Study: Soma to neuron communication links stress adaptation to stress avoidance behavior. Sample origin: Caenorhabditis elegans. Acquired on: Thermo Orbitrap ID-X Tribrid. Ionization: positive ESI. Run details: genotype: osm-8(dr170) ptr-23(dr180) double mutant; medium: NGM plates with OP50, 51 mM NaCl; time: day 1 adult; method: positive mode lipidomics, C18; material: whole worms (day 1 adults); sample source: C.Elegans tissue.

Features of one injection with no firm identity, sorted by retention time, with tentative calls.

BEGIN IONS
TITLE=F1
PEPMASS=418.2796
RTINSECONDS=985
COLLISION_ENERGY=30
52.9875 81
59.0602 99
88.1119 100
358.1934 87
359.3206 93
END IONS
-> Tentative composition C21H40NO7+. This scan alone may not settle the call. Much of the strong signal is not assigned to this ion. The spectrum may be mixed.

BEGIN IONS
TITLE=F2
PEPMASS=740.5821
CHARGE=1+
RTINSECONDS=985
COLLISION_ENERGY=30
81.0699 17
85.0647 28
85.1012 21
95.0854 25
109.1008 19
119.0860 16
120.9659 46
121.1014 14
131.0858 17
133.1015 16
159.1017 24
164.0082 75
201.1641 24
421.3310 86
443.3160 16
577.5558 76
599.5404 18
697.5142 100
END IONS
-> By mass alone: 159.1017 C8H15O3+, 121.1014 C9H13+, 109.1008 C8H13+, 95.0854 C7H11+, 85.1012 C6H13+, 85.0647 C5H9O+, 81.0699 C6H9+. No formula scored well. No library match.

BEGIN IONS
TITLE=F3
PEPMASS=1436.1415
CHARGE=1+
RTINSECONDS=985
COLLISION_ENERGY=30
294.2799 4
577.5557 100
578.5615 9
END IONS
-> Tentative composition C80H161N2O14P2+. This ion alone may not settle the call. Much of the strong signal is not assigned to this ion.

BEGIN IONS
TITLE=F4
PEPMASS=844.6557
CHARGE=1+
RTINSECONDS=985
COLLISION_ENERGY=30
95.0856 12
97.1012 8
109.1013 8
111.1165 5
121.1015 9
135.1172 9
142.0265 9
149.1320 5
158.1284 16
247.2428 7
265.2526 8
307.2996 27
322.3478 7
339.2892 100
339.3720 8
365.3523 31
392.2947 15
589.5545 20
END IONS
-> By mass alone: 158.1284 C7H16N3O+, 149.1320 C11H17+, 111.1165 C8H15+, 109.1013 C8H13+, 97.1012 C7H13+, 95.0856 C7H11+. No formula scored well. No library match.

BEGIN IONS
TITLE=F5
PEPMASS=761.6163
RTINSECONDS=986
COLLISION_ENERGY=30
95.0854 5 C7H11+
97.9896 5
184.0747 6 C12H10NO+
250.2525 42 C17H32N+
394.3693 11
602.5854 76 C40H76NO2+ (loss of C2H10NO5P)
603.5906 7
619.5751 10 C39H75N2O3+ (loss of C3H11O4P)
620.5840 100
END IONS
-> A weak lead: PE-Cer 40:1;O3, C42H85N2O7P, [M+H]+. (p = 0.57)

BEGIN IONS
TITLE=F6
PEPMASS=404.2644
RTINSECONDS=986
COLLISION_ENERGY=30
87.8164 56
88.1120 100 C5H14N+
97.0644 69 C6H9O+
97.2512 57
128.2761 55
END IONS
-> Tentative composition C20H38NO7+. This scan alone may not settle the call. (p = 0.86)

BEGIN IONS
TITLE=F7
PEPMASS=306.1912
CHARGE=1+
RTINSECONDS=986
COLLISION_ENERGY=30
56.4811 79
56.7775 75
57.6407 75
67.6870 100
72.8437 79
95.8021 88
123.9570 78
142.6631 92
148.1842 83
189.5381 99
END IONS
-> Tentative composition C14H28NO6+. This scan alone may not settle the call. Much of the strong signal is not assigned to this ion.

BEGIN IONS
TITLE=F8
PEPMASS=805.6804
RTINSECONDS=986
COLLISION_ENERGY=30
184.0731 100 C5H15NO4P+
185.0767 31
186.0781 16
577.5494 6
END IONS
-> Tentative composition C45H94N2O7P+. (p = 0.74) The spectrum may be mixed.

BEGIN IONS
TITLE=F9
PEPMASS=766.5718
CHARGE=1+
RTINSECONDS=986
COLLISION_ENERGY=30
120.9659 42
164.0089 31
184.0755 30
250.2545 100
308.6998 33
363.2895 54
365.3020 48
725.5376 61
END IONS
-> Tentative composition C42H82NNaO7P+. This scan alone may not settle the call.

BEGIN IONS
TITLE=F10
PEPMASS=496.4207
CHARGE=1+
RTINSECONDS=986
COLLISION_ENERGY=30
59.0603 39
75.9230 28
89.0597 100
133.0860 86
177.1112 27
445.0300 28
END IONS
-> [M+NH4]+ of C26H54O7; a weak lead is 3,6,9,12,15,18-Hexaoxadotriacontan-1-ol, CCCCCCCCCCCCCCOCCOCCOCCOCCOCCOCCO or something close to it. Likely class: Organooxygen compounds. (p = 0.51).
Candidates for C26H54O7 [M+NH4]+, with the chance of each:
  3,6,9,12,15,18-Hexaoxadotriacontan-1-ol, CCCCCCCCCCCCCCOCCOCCOCCOCCOCCOCCO, p=0.27
  none of these, p=0.73

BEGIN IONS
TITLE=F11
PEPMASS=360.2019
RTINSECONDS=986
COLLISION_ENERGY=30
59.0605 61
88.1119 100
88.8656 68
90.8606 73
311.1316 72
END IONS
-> Tentative composition C17H30NO7+. This ion alone may not settle the call. Much of the strong signal is not assigned to this ion. The spectrum may be mixed.

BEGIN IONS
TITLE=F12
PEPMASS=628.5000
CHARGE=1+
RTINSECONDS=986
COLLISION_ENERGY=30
88.1122 37
89.0593 91 C4H9O2+
133.0861 100 C6H13O3+
440.3120 34
571.7959 31
END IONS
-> Tentative composition C32H70NO10+. This scan alone may not settle the call. (p = 0.70)

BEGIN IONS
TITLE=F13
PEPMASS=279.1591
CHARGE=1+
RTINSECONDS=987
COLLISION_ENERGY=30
55.6253 7
62.4171 9
149.0232 100 C8H5O3+ (loss of C8H18O)
152.8343 8
153.4833 9
END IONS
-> Ion C16H23O4+, likely [M+H]+ of C16H22O4; structure open. Likely class: Benzene and substituted derivatives. This scan alone may not settle the call. (p = 0.71).
Candidates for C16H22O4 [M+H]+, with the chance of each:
  Dibutyl phthalate, CCCCOC(=O)c1ccccc1C(=O)OCCCC, p=0.31
  Diisobutyl phthalate, CC(C)COC(=O)c1ccccc1C(=O)OCC(C)C, p=0.06
  Octyl hydrogen phthalate, CCCCCCCCOC(=O)c1ccccc1C(=O)O, p=0.04
  none of these, p=0.59

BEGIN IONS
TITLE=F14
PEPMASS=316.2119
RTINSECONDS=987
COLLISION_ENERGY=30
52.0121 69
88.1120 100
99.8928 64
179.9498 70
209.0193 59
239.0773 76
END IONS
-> Tentative composition C16H30NO5+. Much of the strong signal is not assigned to this ion. The spectrum may be mixed.

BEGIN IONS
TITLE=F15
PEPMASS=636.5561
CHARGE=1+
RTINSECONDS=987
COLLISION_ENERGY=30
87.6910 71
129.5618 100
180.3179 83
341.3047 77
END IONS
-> Composition C39H74NO5+; not identified further. This scan alone may not settle the call. Much of the strong signal is not assigned to this ion.

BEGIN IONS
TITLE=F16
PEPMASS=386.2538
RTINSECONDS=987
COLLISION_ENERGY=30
56.0828 23
70.0475 20
88.1116 100 C5H14N+
97.0645 29 C6H9O+
102.1274 26 C6H16N+
109.0647 25 C7H9O+
119.8490 23
END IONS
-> Tentative composition C20H36NO6+. This ion alone may not settle the call. (p = 0.80) The spectrum may be mixed.

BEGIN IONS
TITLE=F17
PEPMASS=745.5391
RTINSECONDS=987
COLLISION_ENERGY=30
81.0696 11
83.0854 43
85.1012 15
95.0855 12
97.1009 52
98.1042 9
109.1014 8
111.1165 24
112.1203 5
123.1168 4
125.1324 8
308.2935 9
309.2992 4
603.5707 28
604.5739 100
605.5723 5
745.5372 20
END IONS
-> By mass alone: 125.1324 C9H17+, 111.1165 C8H15+, 109.1014 C8H13+, 97.1009 C7H13+, 95.0855 C7H11+, 85.1012 C6H13+, 83.0854 C6H11+, 81.0696 C6H9+. No formula scored well. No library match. The spectrum may be mixed.

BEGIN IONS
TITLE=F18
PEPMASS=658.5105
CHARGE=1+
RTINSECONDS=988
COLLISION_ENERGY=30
89.0595 92 C4H9O2+
133.0857 100 C6H13O3+
177.1133 32
244.0273 20
353.3080 20 C25H39N+•
392.0299 23
502.9420 20
END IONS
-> Ion C33H72NO11+, likely [M+NH4]+ of C33H68O11; structure open. Likely class: Organooxygen compounds. (p = 0.82).
Candidates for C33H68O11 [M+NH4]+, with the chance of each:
  C13-Alcohol-10-ethoxylate, CCCCCCCCCCCCCOCCOCCOCCOCCOCCOCCOCCOCCOCCOCCO, p=0.22
  none of these, p=0.78

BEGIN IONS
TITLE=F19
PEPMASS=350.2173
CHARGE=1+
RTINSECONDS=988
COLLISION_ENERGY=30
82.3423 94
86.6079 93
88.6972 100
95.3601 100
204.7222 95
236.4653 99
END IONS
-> Tentative composition C16H32NO7+. This scan alone may not settle the call. Much of the strong signal is not assigned to this ion.

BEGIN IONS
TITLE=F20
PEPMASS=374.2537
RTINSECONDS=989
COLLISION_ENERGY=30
88.1120 100 C5H14N+
95.9079 26
108.4251 33
END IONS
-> Tentative composition C19H36NO6+. This scan alone may not settle the call. (p = 0.88) The spectrum may be mixed.

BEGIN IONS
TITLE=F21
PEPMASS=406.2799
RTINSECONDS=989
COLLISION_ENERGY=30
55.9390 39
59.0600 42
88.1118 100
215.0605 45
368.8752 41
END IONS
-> Tentative composition C20H40NO7+. This scan alone may not settle the call. Much of the strong signal is not assigned to this ion. The spectrum may be mixed.

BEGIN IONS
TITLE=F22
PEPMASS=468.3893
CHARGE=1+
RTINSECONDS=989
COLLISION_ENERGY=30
50.9462 25
54.0032 25
82.8918 27
88.1118 51
89.0597 100
133.0858 84
202.8783 23
283.1755 41 C12H27O7+ (loss of C12H27N)
355.8972 30
END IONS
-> Tentative composition C24H54NO7+. (p = 0.52) The spectrum may be mixed.

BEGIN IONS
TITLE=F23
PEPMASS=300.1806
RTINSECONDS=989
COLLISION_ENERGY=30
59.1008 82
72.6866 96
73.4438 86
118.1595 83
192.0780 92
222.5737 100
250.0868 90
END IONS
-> Tentative composition C15H26NO5+. This scan alone may not settle the call. Much of the strong signal is not assigned to this ion.

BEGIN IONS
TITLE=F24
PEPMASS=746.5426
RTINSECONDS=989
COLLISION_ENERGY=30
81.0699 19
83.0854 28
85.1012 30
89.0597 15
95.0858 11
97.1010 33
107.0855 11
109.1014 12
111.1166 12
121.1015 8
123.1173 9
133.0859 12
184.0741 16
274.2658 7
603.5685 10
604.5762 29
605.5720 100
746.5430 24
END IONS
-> By mass alone: 133.0859 C6H13O3+, 111.1166 C8H15+, 109.1014 C8H13+, 107.0855 C8H11+, 97.1010 C7H13+, 95.0858 C7H11+, 89.0597 C4H9O2+, 85.1012 C6H13+, 83.0854 C6H11+, 81.0699 C6H9+. No formula scored well. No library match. The spectrum may be mixed.

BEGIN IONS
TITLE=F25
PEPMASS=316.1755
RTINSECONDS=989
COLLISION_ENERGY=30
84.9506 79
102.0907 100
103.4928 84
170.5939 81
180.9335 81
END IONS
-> Tentative composition C15H26NO6+. This scan alone may not settle the call. Much of the strong signal is not assigned to this ion. The spectrum may be mixed.
